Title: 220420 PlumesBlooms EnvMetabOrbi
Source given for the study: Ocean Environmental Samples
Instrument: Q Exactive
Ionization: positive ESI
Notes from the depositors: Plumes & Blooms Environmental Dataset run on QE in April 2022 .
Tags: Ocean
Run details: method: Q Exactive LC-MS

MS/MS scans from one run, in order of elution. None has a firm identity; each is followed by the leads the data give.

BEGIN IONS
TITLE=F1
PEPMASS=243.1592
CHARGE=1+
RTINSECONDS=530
79.0545 2
81.0701 13 C6H9+
83.0493 3
91.0543 7 C7H7+
93.0700 3
95.0856 3
97.0649 4 C6H9O+
105.0700 12 C8H9+
107.0856 4 C8H11+
109.0650 2
119.0856 10 C9H11+
121.1012 8 C9H13+
123.1169 11 C9H15+
129.0697 2
133.1012 5 C10H13+
147.1169 74 C11H15+
157.1013 12 C12H13+
162.1039 4
165.1275 34 C11H17O+
175.1118 17 C12H15O+
193.1224 13 C12H17O2+
211.1329 14 C12H19O3+
229.1437 100 C12H21O4+
END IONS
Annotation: Tentatively the lipid FA 12:2;O2 methyl ester (C13H22O4, [M+H]+). Estimated probability 0.55.

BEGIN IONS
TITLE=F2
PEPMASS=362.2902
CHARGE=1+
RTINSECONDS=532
79.0544 13 C6H7+
81.0701 33 C6H9+
83.0856 13 C6H11+
93.0700 25 C7H9+
95.0856 25 C7H11+
97.1013 19 C7H13+
99.0806 13 C6H11O+
107.0855 21 C8H11+
109.1013 67 C8H13+
119.0856 16 C9H11+
121.1013 16 C9H13+
125.0961 31 C8H13O+
133.1013 16 C10H13+
135.0809 12 C9H11O+
135.1167 23 C10H15+
137.0961 15 C9H13O+
149.1326 28 C11H17+
153.0910 14 C9H13O2+
155.1068 92 C9H15O2+
159.1169 16 C12H15+
173.1174 100 C9H17O3+
181.1222 12 C11H17O2+
187.1330 81 C10H19O3+
195.1380 29 C12H19O2+
203.1273 31 C10H19O4+
227.1636 11
277.2165 59 C18H29O2+
309.2426 22 C19H33O3+
END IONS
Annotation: Likely the lipid FA 19:1;O3 (C19H36O5, [M+NH4]+). Estimated probability 0.78.

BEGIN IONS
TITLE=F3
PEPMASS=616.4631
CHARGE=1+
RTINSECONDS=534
79.0544 2
81.0701 3
95.0491 3
95.0855 4
97.0649 3
99.0805 5 C6H11O+
100.1122 9
101.0961 4 C6H13O+
107.0854 4
109.0647 4
109.1013 3
115.0755 14 C6H11O2+
117.0911 100 C6H13O2+
119.0854 2
121.0650 2
123.0803 2
135.0806 3
144.1019 4
161.0962 2
162.1126 3
168.1383 4
175.1331 44 C9H19O3+
233.1749 16 C12H25O4+
236.1496 14 C10H22NO5+
291.2173 3
369.2766 2
470.3479 21
488.3586 63
END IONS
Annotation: [M+NH4]+ of C30H62O11; probably PPG (10), CC(O)COC(C)COC(C)COC(C)COC(C)COC(C)COC(C)COC(C)COC(C)COC(C)CO or a near isomer. Estimated probability 0.82.
Possible structures for C30H62O11 [M+NH4]+ (probability): 0.38 PPG (10), CC(O)COC(C)COC(C)COC(C)COC(C)COC(C)COC(C)COC(C)COC(C)COC(C)CO | 0.62 none of these

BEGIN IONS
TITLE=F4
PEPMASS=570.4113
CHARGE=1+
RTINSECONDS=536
81.0701 2
107.0853 3
125.0962 2
133.1014 2
135.0804 2
167.1545 3
168.1384 100 C10H18NO+
170.1177 3
182.1542 2
185.1649 62 C10H21N2O+
196.1696 9 C12H22NO+
202.1438 2
213.1961 3
319.2381 5 C19H31N2O2+
337.2487 8 C19H33N2O3+
352.2488 8 C20H34NO4+
369.2751 42 C20H37N2O4+
END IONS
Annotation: Best ion formula, uncertain: C30H56N3O7+. Estimated probability 0.59.

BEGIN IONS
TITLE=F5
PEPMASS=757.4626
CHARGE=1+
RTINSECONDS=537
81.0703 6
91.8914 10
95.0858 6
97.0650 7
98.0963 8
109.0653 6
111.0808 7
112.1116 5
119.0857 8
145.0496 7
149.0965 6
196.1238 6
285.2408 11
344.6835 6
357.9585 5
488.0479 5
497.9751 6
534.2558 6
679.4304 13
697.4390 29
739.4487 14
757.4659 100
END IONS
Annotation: Best ion formula, uncertain: C42H65N2O10+. A better scan would help confirm this.

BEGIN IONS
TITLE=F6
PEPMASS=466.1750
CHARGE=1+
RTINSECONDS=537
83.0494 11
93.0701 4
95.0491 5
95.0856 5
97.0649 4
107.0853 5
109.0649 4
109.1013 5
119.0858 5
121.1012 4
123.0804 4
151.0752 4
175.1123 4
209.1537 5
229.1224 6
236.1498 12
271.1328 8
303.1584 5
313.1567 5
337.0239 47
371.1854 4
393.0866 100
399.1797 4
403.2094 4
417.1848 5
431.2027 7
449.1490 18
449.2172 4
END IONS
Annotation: Mass differences fit NH3 to 449.1490. By mass alone: 109.1013 C8H13+, 107.0853 C8H11+, 83.0494 C5H7O+. Tentative formulas, best first: C28H24N3O4+ 0.30.

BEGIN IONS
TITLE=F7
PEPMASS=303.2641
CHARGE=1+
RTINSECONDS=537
81.0701 3
95.0856 2
107.0856 2
163.1482 8 C12H19+
173.1327 3
180.1748 10
181.1587 4
208.1697 6 C13H22NO+
226.1803 100 C13H24NO2+
258.2065 20 C14H28NO3+
259.1906 10
END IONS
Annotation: Best ion formula, uncertain: C16H35N2O3+. Estimated probability 0.60.

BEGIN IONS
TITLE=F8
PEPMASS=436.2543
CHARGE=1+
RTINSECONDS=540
79.0544 15 C6H7+
83.0859 33 C6H11+
95.0857 21 C7H11+
97.0648 15 C6H9O+
107.0854 15 C8H11+
111.0807 66 C7H11O+
123.0806 15 C8H11O+
125.0598 26 C7H9O2+
139.0753 27 C8H11O2+
143.0705 70 C7H11O3+
157.0862 36 C8H13O3+
157.1014 14 C12H13+
175.0967 35 C8H15O4+
180.0808 15 C13H10N+
189.1122 34 C9H17O4+
199.0960 17 C10H15O4+
207.0917 60
213.1095 19
231.1223 100 C11H19O5+
235.0991 37 C16H13NO+•
245.1383 96 C12H21O5+
278.1766 15
291.1490 39
341.1749 23
359.1859 16
387.1749 18
401.2223 43
419.2014 27
END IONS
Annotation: The ion is C20H38NO9+. A better scan would help confirm this. Estimated probability 0.92.

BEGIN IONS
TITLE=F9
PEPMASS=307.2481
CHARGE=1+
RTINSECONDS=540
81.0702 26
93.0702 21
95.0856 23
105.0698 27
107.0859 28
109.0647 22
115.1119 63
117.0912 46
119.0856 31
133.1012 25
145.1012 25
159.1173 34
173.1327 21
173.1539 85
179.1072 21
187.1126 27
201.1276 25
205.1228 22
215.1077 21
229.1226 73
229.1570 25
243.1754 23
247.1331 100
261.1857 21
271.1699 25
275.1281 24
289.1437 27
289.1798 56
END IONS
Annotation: Ion C16H35O5+, likely [M+H]+ of C16H34O5; structure open.

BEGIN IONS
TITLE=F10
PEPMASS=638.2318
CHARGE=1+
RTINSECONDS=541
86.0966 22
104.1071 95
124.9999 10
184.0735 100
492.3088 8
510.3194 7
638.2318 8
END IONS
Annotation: By mass alone: 104.1071 C5H14NO+, 86.0966 C5H12N+. Possible markers: 104.1071 (choline).

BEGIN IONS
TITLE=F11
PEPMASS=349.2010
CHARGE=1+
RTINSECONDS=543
81.0701 34 C6H9+
85.0649 63 C5H9O+
93.0699 25 C7H9+
95.0855 26 C7H11+
105.0699 38 C8H9+
107.0855 52 C8H11+
109.0648 29 C7H9O+
119.0859 39 C9H11+
121.1015 44 C9H13+
123.0806 44 C8H11O+
133.1009 35 C10H13+
135.0804 38 C9H11O+
142.1592 33
145.1009 29 C11H13+
149.0963 29 C10H13O+
159.1169 27 C12H15+
161.0963 36 C11H13O+
221.1154 78
257.1537 25 C17H21O2+
271.1696 34 C18H23O2+
285.1839 32
289.1789 28
299.1642 32 C19H23O3+
311.3060 100
313.1787 35
317.1747 44 C19H25O4+
331.1901 52 C20H27O4+
349.2012 70 C20H29O5+ (precursor)
END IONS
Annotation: Ion C20H29O5+, likely [M+H]+ of C20H28O5; structure open. Estimated probability 0.84.

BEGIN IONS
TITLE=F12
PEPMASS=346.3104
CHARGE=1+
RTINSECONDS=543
81.0700 3 C6H9+
91.0544 35 C7H7+
95.0854 5 C7H11+
109.0647 11 C7H9O+
109.1011 4 C8H13+
111.0806 6 C7H11O+
113.0597 4
119.0856 3 C9H11+
121.0650 6 C8H9O+
121.1015 5 C9H13+
123.0807 3 C8H11O+
137.0965 3 C9H13O+
149.0598 5
165.0912 8
166.0956 6
191.1067 6
219.1382 4
223.1494 3
237.1488 4
247.1329 5
251.1650 3
254.2478 27 C16H32NO+
265.1404 5
279.1599 5
283.1691 5
311.1634 4
329.1742 8
346.3113 100 C23H40NO+ (precursor)
END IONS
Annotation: Best ion formula, uncertain: C23H40NO+. Estimated probability 0.85.

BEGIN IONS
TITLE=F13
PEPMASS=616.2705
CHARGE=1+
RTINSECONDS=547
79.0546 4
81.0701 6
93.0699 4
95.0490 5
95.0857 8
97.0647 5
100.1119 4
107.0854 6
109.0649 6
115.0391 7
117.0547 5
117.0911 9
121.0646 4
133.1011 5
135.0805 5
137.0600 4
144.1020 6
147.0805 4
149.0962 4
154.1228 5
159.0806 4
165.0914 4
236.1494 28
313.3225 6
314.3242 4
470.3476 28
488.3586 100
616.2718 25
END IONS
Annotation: By mass alone: 144.1020 C7H14NO2+, 117.0911 C6H13O2+, 117.0547 C5H9O3+, 115.0391 C5H7O3+, 109.0649 C7H9O+, 107.0854 C8H11+, 97.0647 C6H9O+, 95.0857 C7H11+, 95.0490 C6H7O+, 81.0701 C6H9+.

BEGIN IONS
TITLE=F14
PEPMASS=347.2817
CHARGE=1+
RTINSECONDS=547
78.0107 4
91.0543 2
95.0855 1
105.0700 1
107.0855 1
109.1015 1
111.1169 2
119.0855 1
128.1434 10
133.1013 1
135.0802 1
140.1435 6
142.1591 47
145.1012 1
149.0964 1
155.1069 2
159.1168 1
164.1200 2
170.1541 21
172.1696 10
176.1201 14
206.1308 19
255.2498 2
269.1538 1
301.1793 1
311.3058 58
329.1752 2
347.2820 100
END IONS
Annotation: Mass differences fit HCl to 311.3058. By mass alone: 172.1696 C10H22NO+, 170.1541 C10H20NO+, 142.1591 C9H20N+, 140.1435 C9H18N+, 128.1434 C8H18N+.

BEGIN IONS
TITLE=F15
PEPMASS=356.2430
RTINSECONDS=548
81.0700 2
95.0855 2
107.0857 3
109.1013 2
153.0546 4
181.0495 3
181.1221 2
191.1082 3
209.1173 81 C12H17O3+
219.1015 2
219.1381 4
233.1532 3
235.1329 2
237.1123 100
247.1328 3
255.1228 28 C13H19O5+
261.1487 4
279.1591 2
293.1750 22 C17H25O4+
307.1539 5
311.1855 41 C17H27O5+
321.1692 6
321.2063 4
339.1805 2
END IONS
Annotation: Best ion formula, uncertain: C19H34NO5+. Estimated probability 0.76.

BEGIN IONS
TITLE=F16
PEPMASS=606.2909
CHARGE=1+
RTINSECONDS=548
83.0494 3
85.0649 3
93.0701 3
95.0492 5 C6H7O+
95.0854 4 C7H11+
97.0648 4
99.0439 4
105.0699 3
107.0857 5 C8H11+
109.0647 5 C7H9O+
109.1012 3
113.0597 100 C6H9O2+
119.0858 3
121.0648 5 C8H9O+
121.1011 4
133.0647 6 C9H9O+
133.1010 4
135.0805 24 C9H11O+
145.1010 3
147.0806 4 C10H11O+
161.0963 4 C11H13O+
163.0753 3
173.0962 28 C12H13O+
191.1067 4 C12H15O2+
209.1173 30 C12H17O3+
313.3201 5
314.3239 4
517.2409 4
END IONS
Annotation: Ion C31H44NO11+, likely [M+NH4]+ of C31H40O11; structure open. Estimated probability 0.76.

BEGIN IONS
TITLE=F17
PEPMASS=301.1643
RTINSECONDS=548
79.0545 5 C6H7+
81.0701 6 C6H9+
93.0700 20 C7H9+
95.0492 5 C6H7O+
95.0856 6 C7H11+
97.0647 5 C6H9O+
105.0699 8 C8H9+
107.0855 45 C8H11+
109.1013 7 C8H13+
113.0597 100 C6H9O2+
119.0856 7 C9H11+
121.1012 47 C9H13+
131.0856 14 C10H11+
135.0804 23 C9H11O+
145.1013 6 C11H13+
149.0964 27 C10H13O+
155.0699 4 C8H11O3+
163.1119 4 C11H15O+
167.1068 78 C10H15O2+
177.0911 27
181.1224 39 C11H17O2+
191.1063 17 C12H15O2+
209.1170 23 C12H17O3+
223.1312 8
227.1065 4
240.2322 11
251.1278 5 C14H19O4+
287.1494 17 C14H23O6+
END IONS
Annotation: Ion C15H25O6+, likely [M+H]+ of C15H24O6; structure open. Estimated probability 0.73.

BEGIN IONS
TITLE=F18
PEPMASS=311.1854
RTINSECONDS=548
111.0439 4 C6H7O2+
153.0545 9 C8H9O3+
181.0494 5 C9H9O4+
181.1221 3
191.1065 5 C12H15O2+
209.1171 100 C12H17O3+
237.1120 80 C13H17O4+
255.1225 15 C13H19O5+
293.1745 7 C17H25O4+
311.1851 5 C17H27O5+ (precursor)
END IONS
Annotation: Best ion formula, uncertain: C17H27O5+. Estimated probability 0.83.

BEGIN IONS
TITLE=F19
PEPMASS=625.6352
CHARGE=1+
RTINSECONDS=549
142.1591 18 C9H20N+
172.1697 22 C10H22NO+
313.3216 100 C19H41N2O+
END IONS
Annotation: Best ion formula, uncertain: C38H81N4O2+. Estimated probability 0.69.
